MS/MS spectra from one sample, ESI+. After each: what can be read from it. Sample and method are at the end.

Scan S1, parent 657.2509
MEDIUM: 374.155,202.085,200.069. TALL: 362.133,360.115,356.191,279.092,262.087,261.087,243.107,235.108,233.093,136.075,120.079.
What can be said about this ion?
Small ions: 136.075 C8H10NO+, 120.079 C8H10N+. Often a marker: 136.075 (tyrosine immonium), 120.079 (phenylalanine immonium); isomers are possible. No confident formula. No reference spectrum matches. Retention 3.6 min.

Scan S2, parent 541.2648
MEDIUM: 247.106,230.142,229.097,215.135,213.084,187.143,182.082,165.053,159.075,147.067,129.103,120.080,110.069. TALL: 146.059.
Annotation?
Small ions: 159.075 C6H11N2O3+, 120.080 C8H10N+. Often a marker: 120.080 (phenylalanine immonium); isomers are possible. No confident formula. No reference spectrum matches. Retention 4.0 min.

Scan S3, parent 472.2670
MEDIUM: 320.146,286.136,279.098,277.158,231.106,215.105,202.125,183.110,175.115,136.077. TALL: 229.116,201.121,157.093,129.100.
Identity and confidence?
No confident formula. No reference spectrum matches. Retention 2.6 min.

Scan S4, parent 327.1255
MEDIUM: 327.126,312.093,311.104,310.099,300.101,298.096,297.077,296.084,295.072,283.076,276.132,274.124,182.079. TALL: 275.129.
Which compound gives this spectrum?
C19H20ClN2O+; most likely C19H19ClN2O as [M+H]+. No structure assigned. Retention 3.9 min.

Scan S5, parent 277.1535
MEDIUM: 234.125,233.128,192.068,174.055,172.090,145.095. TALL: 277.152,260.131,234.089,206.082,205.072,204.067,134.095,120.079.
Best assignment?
No confident formula. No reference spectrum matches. Retention 4.2 min.

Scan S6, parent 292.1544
MEDIUM: 274.144,232.170,191.069 [C11H11O3+],163.122,158.094,152.078,147.049,132.084,130.066,124.047,120.081 [C8H10N+],115.960,110.074. TALL: 123.044 [C7H7O2+].
Identity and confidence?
Ion formula probably C16H22NO4+. (p = 0.86). Retention 3.8 min.

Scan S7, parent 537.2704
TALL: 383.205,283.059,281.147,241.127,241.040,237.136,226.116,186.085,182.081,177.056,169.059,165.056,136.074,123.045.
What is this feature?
Small ions: 169.059 C7H9N2O3+. No confident formula. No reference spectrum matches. Retention 3.0 min.

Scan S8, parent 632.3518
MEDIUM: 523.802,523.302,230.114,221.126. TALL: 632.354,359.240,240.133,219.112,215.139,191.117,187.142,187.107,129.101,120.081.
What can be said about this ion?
Small ions: 120.081 C8H10N+. Often a marker: 120.081 (phenylalanine immonium); isomers are possible. No confident formula. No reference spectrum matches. Retention 3.6 min.

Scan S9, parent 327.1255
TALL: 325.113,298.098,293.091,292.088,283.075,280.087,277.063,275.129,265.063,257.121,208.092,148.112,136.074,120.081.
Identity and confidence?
Ion formula probably C19H20ClN2O+. Retention 3.1 min.

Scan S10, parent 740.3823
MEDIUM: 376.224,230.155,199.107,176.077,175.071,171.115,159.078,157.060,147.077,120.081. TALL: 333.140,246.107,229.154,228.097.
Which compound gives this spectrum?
Small ions: 171.115 C13H15+, 157.060 C6H9N2O3+, 120.081 C8H10N+. Often a marker: 120.081 (phenylalanine immonium); isomers are possible. No confident formula. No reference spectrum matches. Retention 4.4 min.

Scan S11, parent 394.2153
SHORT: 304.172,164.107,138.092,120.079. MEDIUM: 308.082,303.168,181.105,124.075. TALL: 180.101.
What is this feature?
Formula candidates: C20H32N3O3S+ (score 0.13, explains 65%). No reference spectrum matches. Retention 4.5 min.

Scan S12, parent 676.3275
TALL: 674.342,673.338,299.173 [C18H23N2O2+],263.139 [C14H19N2O3+],263.102,229.152,215.140 [C13H17N3+•],213.161,201.124,187.105,185.162,185.126,157.133 [C8H17N2O+],129.100.
Identity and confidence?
C31H46N7O10+; most likely C31H45N7O10 as [M+H]+. No structure assigned. This scan alone may not settle the call. (p = 0.85). Retention 4.2 min.

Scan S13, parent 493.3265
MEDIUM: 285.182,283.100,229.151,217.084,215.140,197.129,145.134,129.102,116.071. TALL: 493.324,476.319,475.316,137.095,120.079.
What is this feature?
Small ions: 129.102 C6H13N2O+, 120.079 C8H10N+. Often a marker: 120.079 (phenylalanine immonium); isomers are possible. No confident formula. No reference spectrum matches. Retention 4.1 min.

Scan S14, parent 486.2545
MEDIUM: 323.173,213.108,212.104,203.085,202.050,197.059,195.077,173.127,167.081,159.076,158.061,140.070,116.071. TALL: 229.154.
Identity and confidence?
Small ions: 140.070 C7H10NO2+, 116.071 C5H10NO2+. No confident formula. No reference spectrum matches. Retention 2.3 min.

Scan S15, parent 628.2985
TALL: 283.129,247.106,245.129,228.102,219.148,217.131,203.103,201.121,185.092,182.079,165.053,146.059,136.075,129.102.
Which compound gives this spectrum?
Small ions: 136.075 C8H10NO+, 129.102 C6H13N2O+. Often a marker: 136.075 (tyrosine immonium); isomers are possible. No confident formula. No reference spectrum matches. Retention 4.1 min.

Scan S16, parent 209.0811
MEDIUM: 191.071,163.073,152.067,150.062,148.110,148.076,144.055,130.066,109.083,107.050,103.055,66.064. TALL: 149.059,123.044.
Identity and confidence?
Composition C11H13O4+; not identified further. Some main peaks are unassigned, so the spectrum may be mixed. Retention 2.6 min.

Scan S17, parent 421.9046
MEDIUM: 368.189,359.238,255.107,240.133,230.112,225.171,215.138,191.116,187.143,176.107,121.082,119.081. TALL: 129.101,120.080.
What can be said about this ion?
Small ions: 120.080 C8H10N+. Often a marker: 120.080 (phenylalanine immonium); isomers are possible. No confident formula. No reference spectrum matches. Retention 3.6 min.

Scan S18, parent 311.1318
MEDIUM: 296.103,295.109,292.087,284.104,283.107,282.104 [C18H17ClN+ (CH3N lost)],281.090,280.087 [C18H15ClN+ (CH5N lost)],279.080 [C18H14ClN+•],267.082,260.139. TALL: 294.104 [C19H17ClN+ (NH3 lost)],259.135 [C19H17N+•],258.127.
Which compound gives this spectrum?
[M+H]+ of C19H19ClN2, probably Desloratadine, Clc1ccc2c(c1)CCc1cccnc1C2=C1CCNCC1. Likely class: Benzazepines. (p = 0.81). Retention 3.9 min.
Chance of each structure for C19H19ClN2 [M+H]+: 0.81 Desloratadine, Clc1ccc2c(c1)CCc1cccnc1C2=C1CCNCC1 | 0.04 Clc1ccc2c(c1)CCc1ccncc1C2=C1CCNCC1 | 0.15 other

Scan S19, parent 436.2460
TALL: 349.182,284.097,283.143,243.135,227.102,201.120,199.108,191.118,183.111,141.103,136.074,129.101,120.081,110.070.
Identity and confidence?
Small ions: 120.081 C8H10N+, 110.070 C5H8N3+. Often a marker: 120.081 (phenylalanine immonium), 110.070 (histidine immonium); isomers are possible. No confident formula. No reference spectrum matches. Retention 3.1 min.

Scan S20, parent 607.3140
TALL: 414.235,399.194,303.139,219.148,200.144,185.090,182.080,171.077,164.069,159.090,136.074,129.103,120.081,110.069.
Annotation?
Small ions: 159.090 C10H11N2+, 120.081 C8H10N+. Often a marker: 159.090 (tryptophan immonium), 120.081 (phenylalanine immonium); isomers are possible. No confident formula. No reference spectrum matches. Retention 3.7 min.

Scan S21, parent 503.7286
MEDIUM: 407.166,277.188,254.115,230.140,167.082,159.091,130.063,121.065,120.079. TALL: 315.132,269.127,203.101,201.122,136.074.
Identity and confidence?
Small ions: 121.065 C8H9O+. No confident formula. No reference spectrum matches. Retention 3.1 min.

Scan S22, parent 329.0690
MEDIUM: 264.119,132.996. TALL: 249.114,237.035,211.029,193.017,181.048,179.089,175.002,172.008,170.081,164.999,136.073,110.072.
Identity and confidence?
No confident formula. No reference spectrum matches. Retention 3.8 min.

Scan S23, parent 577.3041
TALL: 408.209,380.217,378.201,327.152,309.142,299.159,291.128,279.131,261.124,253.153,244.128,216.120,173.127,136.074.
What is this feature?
No confident formula. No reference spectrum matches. Retention 2.8 min.

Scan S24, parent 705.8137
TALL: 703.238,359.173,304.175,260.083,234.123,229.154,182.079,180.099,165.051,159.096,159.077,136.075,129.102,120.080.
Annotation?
Small ions: 129.102 C6H13N2O+, 120.080 C8H10N+. Often a marker: 120.080 (phenylalanine immonium); isomers are possible. No confident formula. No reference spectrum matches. Retention 4.5 min.

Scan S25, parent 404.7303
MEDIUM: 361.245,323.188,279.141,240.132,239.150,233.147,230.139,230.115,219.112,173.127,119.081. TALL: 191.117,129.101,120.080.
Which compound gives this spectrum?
Small ions: 120.080 C8H10N+, 119.081 C4H11N2O2+. Often a marker: 120.080 (phenylalanine immonium); isomers are possible. No confident formula. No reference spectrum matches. Retention 3.1 min.

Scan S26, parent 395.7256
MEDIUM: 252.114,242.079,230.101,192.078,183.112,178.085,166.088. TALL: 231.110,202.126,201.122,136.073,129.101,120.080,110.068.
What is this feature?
Small ions: 120.080 C8H10N+. Often a marker: 120.080 (phenylalanine immonium); isomers are possible. No confident formula. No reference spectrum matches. Retention 3.1 min.

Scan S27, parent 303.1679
MEDIUM: 188.074,175.010 [C6H4N2NaO3+],149.061,147.042,139.037 [C5H8NaO3+],138.089,137.060,136.069,134.061,133.100 [C10H13+],121.088 [C8H11N+•],120.080 [C8H10N+]. TALL: 180.101 [C10H14NO2+],124.076 [C7H10NO+].
Best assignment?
Ion formula probably C15H24N2NaO3+. (p = 0.53). Retention 3.7 min.

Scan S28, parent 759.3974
MEDIUM: 508.220 [C19H34N5O11+],130.083. TALL: 343.136,303.132,279.138,244.097 [C14H14NO3+],229.151,228.134 [C10H18N3O3+],216.094,201.122 [C9H17N2O3+],200.139 [C9H18N3O2+],187.069 [C7H11N2O4+],155.114,136.075 [C8H10NO+].
Best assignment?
Ion formula probably C31H55N10O12+. The call may need more than this one scan. (p = 0.56). Retention 4.4 min.

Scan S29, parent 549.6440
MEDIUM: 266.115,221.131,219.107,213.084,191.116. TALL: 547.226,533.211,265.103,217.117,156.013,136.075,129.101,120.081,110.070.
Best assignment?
Small ions: 120.081 C8H10N+, 110.070 C5H8N3+. Often a marker: 120.081 (phenylalanine immonium), 110.070 (histidine immonium); isomers are possible. No confident formula. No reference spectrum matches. Retention 3.6 min.

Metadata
Listed for the study as a whole: Homo sapiens, Rattus norvegicus
Mass spectrometer: maXis
Preparation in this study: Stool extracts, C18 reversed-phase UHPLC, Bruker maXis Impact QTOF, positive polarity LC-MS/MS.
Material: stool
Method: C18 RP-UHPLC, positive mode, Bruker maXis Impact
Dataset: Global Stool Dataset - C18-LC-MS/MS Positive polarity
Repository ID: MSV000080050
